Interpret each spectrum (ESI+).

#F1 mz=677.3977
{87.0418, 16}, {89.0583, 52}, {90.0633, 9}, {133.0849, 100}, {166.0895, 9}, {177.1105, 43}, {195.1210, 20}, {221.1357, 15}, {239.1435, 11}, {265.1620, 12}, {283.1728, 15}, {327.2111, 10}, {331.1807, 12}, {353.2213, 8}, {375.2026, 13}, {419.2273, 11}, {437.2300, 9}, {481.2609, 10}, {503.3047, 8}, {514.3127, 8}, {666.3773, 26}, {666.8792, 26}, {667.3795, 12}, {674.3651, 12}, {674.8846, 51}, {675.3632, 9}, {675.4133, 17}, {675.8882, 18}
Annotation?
Ion formula probably C30H61O16+. A better scan would help confirm this. RT 217 s.

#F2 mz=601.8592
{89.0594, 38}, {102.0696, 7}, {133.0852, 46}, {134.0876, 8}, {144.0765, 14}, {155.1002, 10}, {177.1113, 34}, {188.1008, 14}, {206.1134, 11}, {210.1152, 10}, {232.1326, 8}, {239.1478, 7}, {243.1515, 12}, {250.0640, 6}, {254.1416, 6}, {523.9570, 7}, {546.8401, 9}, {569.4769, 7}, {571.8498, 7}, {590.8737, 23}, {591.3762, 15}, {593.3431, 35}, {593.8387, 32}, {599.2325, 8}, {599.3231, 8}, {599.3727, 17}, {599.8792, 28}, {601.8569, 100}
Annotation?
Mass differences fit CH2O to 571.8498. By mass alone: 89.0594 C4H9O2+. Commonly read as 89.0594 (polyethylene glycol unit), though other structures fit. RT 223 s.

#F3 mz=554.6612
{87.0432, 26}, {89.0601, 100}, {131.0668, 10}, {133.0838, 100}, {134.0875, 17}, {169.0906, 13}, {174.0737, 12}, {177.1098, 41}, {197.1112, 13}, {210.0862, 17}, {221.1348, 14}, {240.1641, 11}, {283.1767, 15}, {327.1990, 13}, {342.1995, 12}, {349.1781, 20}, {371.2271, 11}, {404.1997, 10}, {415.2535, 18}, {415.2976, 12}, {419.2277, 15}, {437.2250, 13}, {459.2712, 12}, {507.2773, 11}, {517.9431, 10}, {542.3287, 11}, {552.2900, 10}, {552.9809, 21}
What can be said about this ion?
By mass alone: 89.0601 C4H9O2+, 87.0432 C4H7O2+. Commonly read as 89.0601 (polyethylene glycol unit), though other structures fit. RT 227 s.

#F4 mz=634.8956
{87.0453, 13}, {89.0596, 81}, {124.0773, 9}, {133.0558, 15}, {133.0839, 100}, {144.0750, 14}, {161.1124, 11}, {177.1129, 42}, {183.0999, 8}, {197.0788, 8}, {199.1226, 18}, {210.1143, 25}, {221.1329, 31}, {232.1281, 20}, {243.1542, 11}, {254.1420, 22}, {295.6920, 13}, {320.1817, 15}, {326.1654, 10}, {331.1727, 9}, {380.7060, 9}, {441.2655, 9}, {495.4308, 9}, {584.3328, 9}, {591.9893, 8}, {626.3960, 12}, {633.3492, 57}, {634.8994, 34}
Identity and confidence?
By mass alone: 89.0596 C4H9O2+. Commonly read as 89.0596 (polyethylene glycol unit), though other structures fit. RT 226 s.

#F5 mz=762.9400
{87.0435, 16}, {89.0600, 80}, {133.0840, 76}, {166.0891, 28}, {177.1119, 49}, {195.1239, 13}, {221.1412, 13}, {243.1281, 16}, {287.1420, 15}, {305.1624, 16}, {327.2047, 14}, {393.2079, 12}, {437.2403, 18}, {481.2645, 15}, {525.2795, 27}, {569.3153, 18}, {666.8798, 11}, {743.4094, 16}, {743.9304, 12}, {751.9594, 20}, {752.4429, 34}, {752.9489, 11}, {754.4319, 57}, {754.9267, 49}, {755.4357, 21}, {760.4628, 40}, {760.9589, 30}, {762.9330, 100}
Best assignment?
By mass alone: 89.0600 C4H9O2+, 87.0435 C4H7O2+. Commonly read as 89.0600 (polyethylene glycol unit), though other structures fit. RT 221 s.

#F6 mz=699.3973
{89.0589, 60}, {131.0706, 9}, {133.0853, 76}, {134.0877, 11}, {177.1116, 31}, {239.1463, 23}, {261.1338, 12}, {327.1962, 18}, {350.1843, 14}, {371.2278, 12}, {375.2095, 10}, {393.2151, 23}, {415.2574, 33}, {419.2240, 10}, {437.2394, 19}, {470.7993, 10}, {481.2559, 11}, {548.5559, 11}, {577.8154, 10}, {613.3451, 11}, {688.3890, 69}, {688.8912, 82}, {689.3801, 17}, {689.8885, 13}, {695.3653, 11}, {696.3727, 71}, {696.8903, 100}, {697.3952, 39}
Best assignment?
By mass alone: 131.0706 C6H11O3+, 89.0589 C4H9O2+. Commonly read as 89.0589 (polyethylene glycol unit), though other structures fit. RT 216 s.

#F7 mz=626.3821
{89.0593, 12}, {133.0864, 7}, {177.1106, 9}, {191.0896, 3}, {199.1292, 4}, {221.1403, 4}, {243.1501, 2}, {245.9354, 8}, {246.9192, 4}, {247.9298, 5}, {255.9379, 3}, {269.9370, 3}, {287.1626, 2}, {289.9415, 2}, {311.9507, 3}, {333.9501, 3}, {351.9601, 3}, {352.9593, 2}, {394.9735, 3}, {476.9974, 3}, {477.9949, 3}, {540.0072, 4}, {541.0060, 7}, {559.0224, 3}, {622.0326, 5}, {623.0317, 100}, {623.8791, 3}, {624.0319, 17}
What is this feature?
By mass alone: 133.0864 C6H13O3+, 89.0593 C4H9O2+. RT 227 s.

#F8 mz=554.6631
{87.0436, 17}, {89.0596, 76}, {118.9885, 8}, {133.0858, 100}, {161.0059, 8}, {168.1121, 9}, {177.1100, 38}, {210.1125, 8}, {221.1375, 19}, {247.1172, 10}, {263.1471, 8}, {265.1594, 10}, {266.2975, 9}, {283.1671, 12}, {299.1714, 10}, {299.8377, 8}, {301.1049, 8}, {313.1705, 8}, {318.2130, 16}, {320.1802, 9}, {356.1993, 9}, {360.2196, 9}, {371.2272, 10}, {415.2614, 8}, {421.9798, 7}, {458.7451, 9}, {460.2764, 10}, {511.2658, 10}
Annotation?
By mass alone: 168.1121 C8H14N3O+, 89.0596 C4H9O2+, 87.0436 C4H7O2+. Commonly read as 89.0596 (polyethylene glycol unit), though other structures fit. RT 228 s.

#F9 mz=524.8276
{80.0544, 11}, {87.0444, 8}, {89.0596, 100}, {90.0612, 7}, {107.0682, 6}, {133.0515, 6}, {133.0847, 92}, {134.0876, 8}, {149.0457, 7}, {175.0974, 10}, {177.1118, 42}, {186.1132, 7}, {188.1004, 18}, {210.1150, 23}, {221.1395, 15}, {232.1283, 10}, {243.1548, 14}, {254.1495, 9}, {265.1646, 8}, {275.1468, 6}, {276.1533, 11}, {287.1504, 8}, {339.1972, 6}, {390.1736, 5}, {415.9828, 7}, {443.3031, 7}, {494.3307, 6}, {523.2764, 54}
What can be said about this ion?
By mass alone: 89.0596 C4H9O2+, 87.0444 C4H7O2+. Commonly read as 89.0596 (polyethylene glycol unit), though other structures fit. RT 217 s.

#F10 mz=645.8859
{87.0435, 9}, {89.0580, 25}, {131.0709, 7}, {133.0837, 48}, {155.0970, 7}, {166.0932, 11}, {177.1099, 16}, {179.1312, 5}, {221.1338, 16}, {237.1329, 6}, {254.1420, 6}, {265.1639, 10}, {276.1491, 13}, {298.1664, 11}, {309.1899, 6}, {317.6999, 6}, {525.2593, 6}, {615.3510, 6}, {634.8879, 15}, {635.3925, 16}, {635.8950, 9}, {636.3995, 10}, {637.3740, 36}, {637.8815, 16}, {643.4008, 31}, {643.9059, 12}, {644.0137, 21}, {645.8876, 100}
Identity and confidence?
By mass alone: 131.0709 C6H11O3+, 87.0435 C4H7O2+. RT 227 s.

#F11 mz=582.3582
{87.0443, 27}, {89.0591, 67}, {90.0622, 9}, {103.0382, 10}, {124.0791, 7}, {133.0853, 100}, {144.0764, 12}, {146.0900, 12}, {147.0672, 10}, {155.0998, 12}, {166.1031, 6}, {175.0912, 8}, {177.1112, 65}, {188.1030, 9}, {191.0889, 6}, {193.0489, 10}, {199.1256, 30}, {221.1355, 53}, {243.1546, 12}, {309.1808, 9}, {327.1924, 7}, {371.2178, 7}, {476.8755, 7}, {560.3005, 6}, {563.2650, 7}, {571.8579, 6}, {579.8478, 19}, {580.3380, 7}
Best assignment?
By mass alone: 103.0382 C4H7O3+, 89.0591 C4H9O2+, 87.0443 C4H7O2+. Commonly read as 89.0591 (polyethylene glycol unit), though other structures fit. RT 223 s.

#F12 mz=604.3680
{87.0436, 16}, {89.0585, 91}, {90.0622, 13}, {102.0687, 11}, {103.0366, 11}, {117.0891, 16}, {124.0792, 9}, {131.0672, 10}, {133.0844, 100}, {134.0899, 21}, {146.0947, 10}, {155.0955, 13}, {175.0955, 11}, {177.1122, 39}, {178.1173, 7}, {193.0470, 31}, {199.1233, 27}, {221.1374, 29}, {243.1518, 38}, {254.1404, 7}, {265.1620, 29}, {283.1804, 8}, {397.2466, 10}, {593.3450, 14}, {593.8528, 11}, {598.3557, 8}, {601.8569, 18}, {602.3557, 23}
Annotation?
Ion formula probably C30H54NO11+. A better scan would help confirm this. RT 225 s.

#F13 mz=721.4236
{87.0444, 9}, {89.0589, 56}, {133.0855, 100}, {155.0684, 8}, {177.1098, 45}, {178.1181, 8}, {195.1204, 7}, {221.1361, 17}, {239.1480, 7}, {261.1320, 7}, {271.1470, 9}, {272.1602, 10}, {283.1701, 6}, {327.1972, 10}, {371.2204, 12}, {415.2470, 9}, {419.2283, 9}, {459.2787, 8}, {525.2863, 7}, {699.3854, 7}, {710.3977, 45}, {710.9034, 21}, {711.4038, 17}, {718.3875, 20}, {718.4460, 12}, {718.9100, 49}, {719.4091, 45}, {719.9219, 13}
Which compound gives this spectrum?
By mass alone: 89.0589 C4H9O2+, 87.0444 C4H7O2+. Commonly read as 89.0589 (polyethylene glycol unit), though other structures fit. RT 220 s.

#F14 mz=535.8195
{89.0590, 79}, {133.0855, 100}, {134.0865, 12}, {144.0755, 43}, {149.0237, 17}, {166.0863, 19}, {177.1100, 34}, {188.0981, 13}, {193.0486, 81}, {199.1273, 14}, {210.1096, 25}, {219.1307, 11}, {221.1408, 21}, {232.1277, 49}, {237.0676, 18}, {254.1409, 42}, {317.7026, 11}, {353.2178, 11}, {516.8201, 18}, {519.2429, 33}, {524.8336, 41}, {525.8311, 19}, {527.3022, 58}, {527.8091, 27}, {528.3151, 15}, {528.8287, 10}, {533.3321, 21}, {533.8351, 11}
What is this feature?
By mass alone: 144.0755 C5H10N3O2+, 89.0590 C4H9O2+. Commonly read as 89.0590 (polyethylene glycol unit), though other structures fit. RT 216 s.

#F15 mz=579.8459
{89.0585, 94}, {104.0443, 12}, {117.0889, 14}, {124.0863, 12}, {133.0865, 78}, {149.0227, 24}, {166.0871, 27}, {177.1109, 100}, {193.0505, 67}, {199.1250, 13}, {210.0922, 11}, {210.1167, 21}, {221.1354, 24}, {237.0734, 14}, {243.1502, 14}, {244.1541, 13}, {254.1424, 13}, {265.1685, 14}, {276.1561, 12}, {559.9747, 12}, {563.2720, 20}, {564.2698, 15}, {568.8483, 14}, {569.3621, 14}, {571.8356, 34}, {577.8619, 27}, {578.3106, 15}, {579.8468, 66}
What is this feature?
By mass alone: 133.0865 C6H13O3+, 124.0863 C6H10N3+. Commonly read as 133.0865 (polyethylene glycol unit), though other structures fit. RT 222 s.

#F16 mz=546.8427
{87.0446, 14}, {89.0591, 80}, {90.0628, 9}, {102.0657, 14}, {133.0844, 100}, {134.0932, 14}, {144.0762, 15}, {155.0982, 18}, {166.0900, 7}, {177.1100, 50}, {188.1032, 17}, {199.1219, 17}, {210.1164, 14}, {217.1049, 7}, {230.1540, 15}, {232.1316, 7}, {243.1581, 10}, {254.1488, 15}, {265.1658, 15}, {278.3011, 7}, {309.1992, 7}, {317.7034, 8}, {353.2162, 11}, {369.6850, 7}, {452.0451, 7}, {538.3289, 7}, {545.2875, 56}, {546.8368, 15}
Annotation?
By mass alone: 102.0657 C3H8N3O+, 89.0591 C4H9O2+, 87.0446 C4H7O2+. Commonly read as 89.0591 (polyethylene glycol unit), though other structures fit. RT 219 s.

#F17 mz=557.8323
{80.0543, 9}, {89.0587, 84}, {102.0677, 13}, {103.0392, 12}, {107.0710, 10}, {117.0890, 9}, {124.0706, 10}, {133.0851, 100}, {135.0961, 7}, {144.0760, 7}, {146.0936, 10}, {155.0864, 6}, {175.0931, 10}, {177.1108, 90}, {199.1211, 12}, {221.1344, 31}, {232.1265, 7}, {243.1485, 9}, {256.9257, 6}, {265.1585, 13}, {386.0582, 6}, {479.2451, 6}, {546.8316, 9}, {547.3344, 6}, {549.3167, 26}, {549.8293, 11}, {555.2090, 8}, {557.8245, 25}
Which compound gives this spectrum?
By mass alone: 144.0760 C5H10N3O2+, 107.0710 C4H11O3+, 103.0392 C4H7O3+, 89.0587 C4H9O2+. Commonly read as 89.0587 (polyethylene glycol unit), though other structures fit. RT 220 s.

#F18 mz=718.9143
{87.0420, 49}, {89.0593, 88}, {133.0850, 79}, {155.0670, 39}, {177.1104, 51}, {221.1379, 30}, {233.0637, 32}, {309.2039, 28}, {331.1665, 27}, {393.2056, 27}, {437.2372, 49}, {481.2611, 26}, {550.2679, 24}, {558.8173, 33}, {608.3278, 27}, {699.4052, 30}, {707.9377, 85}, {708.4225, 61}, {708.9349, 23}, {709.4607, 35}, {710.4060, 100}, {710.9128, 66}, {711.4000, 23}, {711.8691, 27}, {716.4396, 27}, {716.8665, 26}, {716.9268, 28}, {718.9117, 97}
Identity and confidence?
By mass alone: 89.0593 C4H9O2+. Commonly read as 89.0593 (polyethylene glycol unit), though other structures fit. RT 216 s.

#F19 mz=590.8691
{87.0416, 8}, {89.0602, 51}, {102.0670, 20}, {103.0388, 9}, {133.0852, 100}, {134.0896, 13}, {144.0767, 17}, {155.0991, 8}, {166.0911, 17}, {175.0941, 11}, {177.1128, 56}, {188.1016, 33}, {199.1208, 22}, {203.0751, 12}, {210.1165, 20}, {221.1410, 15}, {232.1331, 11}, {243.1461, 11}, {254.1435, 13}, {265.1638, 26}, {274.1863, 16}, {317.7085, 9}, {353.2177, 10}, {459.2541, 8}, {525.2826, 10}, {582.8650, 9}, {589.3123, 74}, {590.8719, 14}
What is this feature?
By mass alone: 103.0388 C4H7O3+, 89.0602 C4H9O2+. Commonly read as 89.0602 (polyethylene glycol unit), though other structures fit. RT 223 s.

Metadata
Sample origin: Homo sapiens
Instrument: maXis
Study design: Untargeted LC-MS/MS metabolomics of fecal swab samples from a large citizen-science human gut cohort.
Material: feces
Extract: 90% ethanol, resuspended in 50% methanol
Data set: AmericanGut3K dataset
